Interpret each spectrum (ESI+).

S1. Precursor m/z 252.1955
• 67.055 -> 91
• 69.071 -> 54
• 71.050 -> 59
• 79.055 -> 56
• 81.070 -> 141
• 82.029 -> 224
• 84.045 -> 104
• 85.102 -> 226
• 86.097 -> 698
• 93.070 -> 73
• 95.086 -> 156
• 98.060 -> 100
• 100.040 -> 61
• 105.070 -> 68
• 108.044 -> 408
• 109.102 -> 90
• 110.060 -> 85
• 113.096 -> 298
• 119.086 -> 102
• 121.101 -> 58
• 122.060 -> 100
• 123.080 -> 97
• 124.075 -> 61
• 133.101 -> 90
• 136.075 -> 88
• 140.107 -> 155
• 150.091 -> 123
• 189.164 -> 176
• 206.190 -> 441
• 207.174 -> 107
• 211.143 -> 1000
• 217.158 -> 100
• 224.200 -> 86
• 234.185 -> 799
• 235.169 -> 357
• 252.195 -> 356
The ion is C15H26NO2+. RT 56.0 min.
Peak formulas, by exact mass: 67.055 C5H7+ loss of C10H19NO2 | 69.071 C5H9+ loss of C10H17NO2 | 71.050 C4H7O+ loss of C11H19NO | 81.070 C6H9+ loss of C9H17NO2 | 82.029 C4H4NO+ loss of C11H22O | 84.045 C4H6NO+ loss of C11H20O | 85.102 C6H13+ loss of C9H13NO2 | 86.097 C5H12N+ loss of C10H14O2 | 93.070 C7H9+ loss of C8H17NO2 | 95.086 C7H11+ loss of C8H15NO2 | 98.060 C5H8NO+ loss of C10H18O | 100.040 C4H6NO2+ loss of C11H20 | 105.070 C8H9+ loss of C7H17NO2 | 108.044 C6H6NO+ loss of C9H20O | 109.102 C8H13+ loss of C7H13NO2 | 110.060 C6H8NO+ loss of C9H18O | 113.096 C7H13O+ loss of C8H13NO | 119.086 C9H11+ loss of C6H15NO2 | 121.101 C9H13+ loss of C6H13NO2 | 122.060 C7H8NO+ loss of C8H18O | 123.080 C8H11O+ loss of C7H15NO | 124.075 C7H10NO+ loss of C8H16O | 133.101 C10H13+ loss of C5H13NO2 | 136.075 C8H10NO+ loss of C7H16O | 140.107 C8H14NO+ loss of C7H12O | 150.091 C9H12NO+ loss of C6H14O | 189.164 C14H21+ loss of CH5NO2 | 206.190 C14H24N+ loss of CH2O2 | 207.174 C14H23O+ loss of CH3NO | 217.158 C15H21O+ loss of H2O + NH3 | 224.200 C14H26NO+ loss of CO | 234.185 C15H24NO+ loss of H2O | 235.169 C15H23O2+ loss of NH3 | 252.195 C15H26NO2+ precursor

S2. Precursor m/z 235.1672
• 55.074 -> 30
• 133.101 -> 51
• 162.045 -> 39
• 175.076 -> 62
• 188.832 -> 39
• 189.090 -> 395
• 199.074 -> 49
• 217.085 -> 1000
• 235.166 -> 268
The ion is C13H24NaO2+. Another ion of the same compound would help confirm this. Some main peaks are unassigned, so the spectrum may be mixed. RT 55.9 min.

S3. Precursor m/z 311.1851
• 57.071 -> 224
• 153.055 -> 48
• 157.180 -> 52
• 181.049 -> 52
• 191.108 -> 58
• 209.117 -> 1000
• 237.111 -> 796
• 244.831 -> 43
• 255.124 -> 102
Likely formula C17H26O5 ([M+H]+, ion C17H27O5+). RT 56.0 min.
Peak formulas, by exact mass: 57.071 C4H9+ | 153.055 C8H9O3+ loss of C9H18O2 | 181.049 C9H9O4+ loss of C8H18O | 209.117 C12H17O3+ loss of C5H10O2 | 237.111 C13H17O4+ loss of C4H10O | 255.124 C13H19O5+ loss of C4H8

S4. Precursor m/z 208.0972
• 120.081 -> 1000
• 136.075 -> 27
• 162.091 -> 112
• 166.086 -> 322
Tentatively N-acetylphenylalanine, CC(=O)NC(Cc1ccccc1)C(=O)O (C11H13NO3, [M+H]+). Likely class: Carboxylic acids and derivatives. RT 56.0 min.
Peak formulas, by exact mass: 120.081 C8H10N+ loss of C3H4O3 | 162.091 C10H12NO+ loss of CH2O2 | 166.086 C9H12NO2+ loss of C2H2O
Candidates for C11H13NO3 [M+H]+, with the chance of each: 0.61 N-acetylphenylalanine, CC(=O)NC(Cc1ccccc1)C(=O)O | 0.39 none of these

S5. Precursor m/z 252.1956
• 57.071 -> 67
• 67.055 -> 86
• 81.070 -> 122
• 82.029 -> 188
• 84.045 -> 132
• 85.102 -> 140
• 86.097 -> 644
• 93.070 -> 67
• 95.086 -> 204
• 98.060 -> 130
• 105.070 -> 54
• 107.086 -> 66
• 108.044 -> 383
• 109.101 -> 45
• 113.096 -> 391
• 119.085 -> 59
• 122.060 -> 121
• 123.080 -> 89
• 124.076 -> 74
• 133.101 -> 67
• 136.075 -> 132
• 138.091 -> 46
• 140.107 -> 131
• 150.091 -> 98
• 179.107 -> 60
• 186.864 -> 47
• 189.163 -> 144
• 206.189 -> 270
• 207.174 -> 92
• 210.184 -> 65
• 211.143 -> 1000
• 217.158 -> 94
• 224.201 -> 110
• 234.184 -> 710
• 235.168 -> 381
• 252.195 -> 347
The ion is C15H26NO2+. This scan alone may not settle the call. RT 55.9 min.
Peak formulas, by exact mass: 57.071 C4H9+ loss of C11H17NO2 | 67.055 C5H7+ loss of C10H19NO2 | 81.070 C6H9+ loss of C9H17NO2 | 82.029 C4H4NO+ loss of C11H22O | 84.045 C4H6NO+ loss of C11H20O | 85.102 C6H13+ loss of C9H13NO2 | 86.097 C5H12N+ loss of C10H14O2 | 93.070 C7H9+ loss of C8H17NO2 | 95.086 C7H11+ loss of C8H15NO2 | 98.060 C5H8NO+ loss of C10H18O | 105.070 C8H9+ loss of C7H17NO2 | 107.086 C8H11+ loss of C7H15NO2 | 108.044 C6H6NO+ loss of C9H20O | 109.101 C8H13+ loss of C7H13NO2 | 113.096 C7H13O+ loss of C8H13NO | 119.085 C9H11+ loss of C6H15NO2 | 122.060 C7H8NO+ loss of C8H18O | 123.080 C8H11O+ loss of C7H15NO | 124.076 C7H10NO+ loss of C8H16O | 133.101 C10H13+ loss of C5H13NO2 | 136.075 C8H10NO+ loss of C7H16O | 138.091 C8H12NO+ loss of C7H14O | 140.107 C8H14NO+ loss of C7H12O | 150.091 C9H12NO+ loss of C6H14O | 189.163 C14H21+ loss of CH5NO2 | 206.189 C14H24N+ loss of CH2O2 | 207.174 C14H23O+ loss of CH3NO | 210.184 C13H24NO+ loss of C2H2O | 217.158 C15H21O+ loss of H2O + NH3 | 224.201 C14H26NO+ loss of CO | 234.184 C15H24NO+ loss of H2O | 235.168 C15H23O2+ loss of NH3 | 252.195 C15H26NO2+ precursor

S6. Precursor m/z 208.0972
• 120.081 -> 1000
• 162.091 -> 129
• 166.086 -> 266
Tentatively N-acetylphenylalanine, CC(=O)NC(Cc1ccccc1)C(=O)O (C11H13NO3, [M+H]+). Likely class: Carboxylic acids and derivatives. RT 56.0 min.
Peak formulas, by exact mass: 120.081 C8H10N+ loss of C3H4O3 | 162.091 C10H12NO+ loss of CH2O2 | 166.086 C9H12NO2+ loss of C2H2O
Candidates for C11H13NO3 [M+H]+, with the chance of each: 0.61 N-acetylphenylalanine, CC(=O)NC(Cc1ccccc1)C(=O)O | 0.39 none of these

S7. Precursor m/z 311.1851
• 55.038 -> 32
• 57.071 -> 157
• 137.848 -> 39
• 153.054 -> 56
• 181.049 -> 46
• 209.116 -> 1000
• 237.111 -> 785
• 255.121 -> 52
Likely formula C17H26O5 ([M+H]+, ion C17H27O5+). RT 55.9 min.
Peak formulas, by exact mass: 57.071 C4H9+ | 153.054 C8H9O3+ loss of C9H18O2 | 181.049 C9H9O4+ loss of C8H18O | 209.116 C12H17O3+ loss of C5H10O2 | 237.111 C13H17O4+ loss of C4H10O | 255.121 C13H19O5+ loss of C4H8

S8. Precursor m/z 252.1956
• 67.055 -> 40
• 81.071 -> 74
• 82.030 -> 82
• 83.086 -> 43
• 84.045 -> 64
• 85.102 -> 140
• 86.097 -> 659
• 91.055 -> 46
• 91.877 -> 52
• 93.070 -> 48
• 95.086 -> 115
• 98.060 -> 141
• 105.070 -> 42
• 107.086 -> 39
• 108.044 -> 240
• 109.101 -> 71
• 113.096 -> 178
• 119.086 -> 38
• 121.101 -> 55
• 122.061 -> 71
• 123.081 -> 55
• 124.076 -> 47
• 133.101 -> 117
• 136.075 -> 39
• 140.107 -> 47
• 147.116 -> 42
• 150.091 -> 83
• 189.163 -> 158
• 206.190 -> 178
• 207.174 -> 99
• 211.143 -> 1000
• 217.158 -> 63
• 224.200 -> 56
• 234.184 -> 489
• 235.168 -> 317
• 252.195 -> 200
The ion is C15H26NO2+. RT 55.9 min.
Peak formulas, by exact mass: 81.071 C6H9+ loss of C9H17NO2 | 82.030 C4H4NO+ loss of C11H22O | 83.086 C6H11+ loss of C9H15NO2 | 84.045 C4H6NO+ loss of C11H20O | 85.102 C6H13+ loss of C9H13NO2 | 86.097 C5H12N+ loss of C10H14O2 | 91.055 C7H7+ loss of C8H19NO2 | 93.070 C7H9+ loss of C8H17NO2 | 95.086 C7H11+ loss of C8H15NO2 | 98.060 C5H8NO+ loss of C10H18O | 105.070 C8H9+ loss of C7H17NO2 | 108.044 C6H6NO+ loss of C9H20O | 109.101 C8H13+ loss of C7H13NO2 | 113.096 C7H13O+ loss of C8H13NO | 121.101 C9H13+ loss of C6H13NO2 | 122.061 C7H8NO+ loss of C8H18O | 123.081 C8H11O+ loss of C7H15NO | 124.076 C7H10NO+ loss of C8H16O | 133.101 C10H13+ loss of C5H13NO2 | 140.107 C8H14NO+ loss of C7H12O | 147.116 C11H15+ loss of C4H11NO2 | 150.091 C9H12NO+ loss of C6H14O | 189.163 C14H21+ loss of CH5NO2 | 206.190 C14H24N+ loss of CH2O2 | 207.174 C14H23O+ loss of CH3NO | 217.158 C15H21O+ loss of H2O + NH3 | 224.200 C14H26NO+ loss of CO | 234.184 C15H24NO+ loss of H2O | 235.168 C15H23O2+ loss of NH3 | 252.195 C15H26NO2+ precursor

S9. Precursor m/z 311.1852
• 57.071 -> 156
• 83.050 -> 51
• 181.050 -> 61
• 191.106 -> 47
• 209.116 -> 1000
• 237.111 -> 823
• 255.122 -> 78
Likely formula C17H26O5 ([M+H]+, ion C17H27O5+). RT 55.9 min.
Peak formulas, by exact mass: 57.071 C4H9+ | 83.050 C5H7O+ | 181.050 C9H9O4+ loss of C8H18O | 191.106 C12H15O2+ loss of C5H12O3 | 209.116 C12H17O3+ loss of C5H10O2 | 237.111 C13H17O4+ loss of C4H10O | 255.122 C13H19O5+ loss of C4H8

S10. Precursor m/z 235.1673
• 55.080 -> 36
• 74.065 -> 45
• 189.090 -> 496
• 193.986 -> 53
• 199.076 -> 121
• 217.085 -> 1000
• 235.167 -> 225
The ion is C13H24NaO2+. Another ion of the same compound would help confirm this. Some main peaks are unassigned, so the spectrum may be mixed. RT 56.0 min.

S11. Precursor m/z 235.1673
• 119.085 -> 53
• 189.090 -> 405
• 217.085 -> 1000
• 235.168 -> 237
The ion is C13H24NaO2+. Another ion of the same compound would help confirm this. Some main peaks are unassigned, so the spectrum may be mixed. RT 56.0 min.

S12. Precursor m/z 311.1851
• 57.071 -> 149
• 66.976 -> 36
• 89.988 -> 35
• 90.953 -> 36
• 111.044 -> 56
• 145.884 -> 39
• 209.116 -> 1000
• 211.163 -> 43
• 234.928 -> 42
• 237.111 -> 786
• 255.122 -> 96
Likely formula C17H26O5 ([M+H]+, ion C17H27O5+). RT 56.0 min.
Peak formulas, by exact mass: 57.071 C4H9+ | 111.044 C6H7O2+ | 209.116 C12H17O3+ loss of C5H10O2 | 237.111 C13H17O4+ loss of C4H10O | 255.122 C13H19O5+ loss of C4H8

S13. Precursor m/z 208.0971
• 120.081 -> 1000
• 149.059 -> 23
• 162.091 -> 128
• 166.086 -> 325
Tentatively N-acetylphenylalanine, CC(=O)NC(Cc1ccccc1)C(=O)O (C11H13NO3, [M+H]+). Likely class: Carboxylic acids and derivatives. RT 55.9 min.
Peak formulas, by exact mass: 120.081 C8H10N+ loss of C3H4O3 | 162.091 C10H12NO+ loss of CH2O2 | 166.086 C9H12NO2+ loss of C2H2O
Candidates for C11H13NO3 [M+H]+, with the chance of each: 0.61 N-acetylphenylalanine, CC(=O)NC(Cc1ccccc1)C(=O)O | 0.39 none of these

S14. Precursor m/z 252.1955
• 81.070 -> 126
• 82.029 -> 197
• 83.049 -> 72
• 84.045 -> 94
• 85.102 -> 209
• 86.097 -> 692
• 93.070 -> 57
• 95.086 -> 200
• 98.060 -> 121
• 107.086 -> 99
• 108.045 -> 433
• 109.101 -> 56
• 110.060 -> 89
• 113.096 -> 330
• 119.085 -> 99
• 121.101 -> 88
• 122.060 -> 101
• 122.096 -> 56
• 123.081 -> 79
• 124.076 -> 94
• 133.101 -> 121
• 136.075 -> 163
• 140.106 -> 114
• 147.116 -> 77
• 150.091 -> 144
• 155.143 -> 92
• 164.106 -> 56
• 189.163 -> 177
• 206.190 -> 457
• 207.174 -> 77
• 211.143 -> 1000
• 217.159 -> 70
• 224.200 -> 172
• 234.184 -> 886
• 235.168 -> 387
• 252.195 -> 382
The ion is C15H26NO2+. RT 56.0 min.
Peak formulas, by exact mass: 81.070 C6H9+ loss of C9H17NO2 | 82.029 C4H4NO+ loss of C11H22O | 83.049 C5H7O+ loss of C10H19NO | 84.045 C4H6NO+ loss of C11H20O | 85.102 C6H13+ loss of C9H13NO2 | 86.097 C5H12N+ loss of C10H14O2 | 93.070 C7H9+ loss of C8H17NO2 | 95.086 C7H11+ loss of C8H15NO2 | 98.060 C5H8NO+ loss of C10H18O | 107.086 C8H11+ loss of C7H15NO2 | 108.045 C6H6NO+ loss of C9H20O | 109.101 C8H13+ loss of C7H13NO2 | 110.060 C6H8NO+ loss of C9H18O | 113.096 C7H13O+ loss of C8H13NO | 119.085 C9H11+ loss of C6H15NO2 | 121.101 C9H13+ loss of C6H13NO2 | 122.060 C7H8NO+ loss of C8H18O | 122.096 C8H12N+ loss of C7H14O2 | 123.081 C8H11O+ loss of C7H15NO | 124.076 C7H10NO+ loss of C8H16O | 133.101 C10H13+ loss of C5H13NO2 | 136.075 C8H10NO+ loss of C7H16O | 140.106 C8H14NO+ loss of C7H12O | 147.116 C11H15+ loss of C4H11NO2 | 150.091 C9H12NO+ loss of C6H14O | 155.143 C10H19O+ loss of C5H7NO | 164.106 C10H14NO+ loss of C5H12O | 189.163 C14H21+ loss of CH5NO2 | 206.190 C14H24N+ loss of CH2O2 | 207.174 C14H23O+ loss of CH3NO | 217.159 C15H21O+ loss of H2O + NH3 | 224.200 C14H26NO+ loss of CO | 234.184 C15H24NO+ loss of H2O | 235.168 C15H23O2+ loss of NH3 | 252.195 C15H26NO2+ precursor

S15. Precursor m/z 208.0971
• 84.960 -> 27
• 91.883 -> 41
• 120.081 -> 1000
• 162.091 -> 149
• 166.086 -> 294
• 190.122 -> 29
Tentatively N-acetylphenylalanine, CC(=O)NC(Cc1ccccc1)C(=O)O (C11H13NO3, [M+H]+). Likely class: Carboxylic acids and derivatives. RT 56.0 min.
Peak formulas, by exact mass: 120.081 C8H10N+ loss of C3H4O3 | 162.091 C10H12NO+ loss of CH2O2 | 166.086 C9H12NO2+ loss of C2H2O
Candidates for C11H13NO3 [M+H]+, with the chance of each: 0.61 N-acetylphenylalanine, CC(=O)NC(Cc1ccccc1)C(=O)O | 0.39 none of these

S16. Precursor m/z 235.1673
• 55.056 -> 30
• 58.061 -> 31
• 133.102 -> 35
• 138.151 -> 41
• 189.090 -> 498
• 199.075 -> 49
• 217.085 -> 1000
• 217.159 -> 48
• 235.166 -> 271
The ion is C13H24NaO2+. Another ion of the same compound would help confirm this. Some main peaks are unassigned, so the spectrum may be mixed. RT 55.9 min.

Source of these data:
Organism: Streptomyces coelicolor
Instrument: Diones UltiMate 3000
Preparation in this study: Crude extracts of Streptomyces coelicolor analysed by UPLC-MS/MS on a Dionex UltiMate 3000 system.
Project: Streptomyces data August 2019
Tags: Streptomyces
Accession: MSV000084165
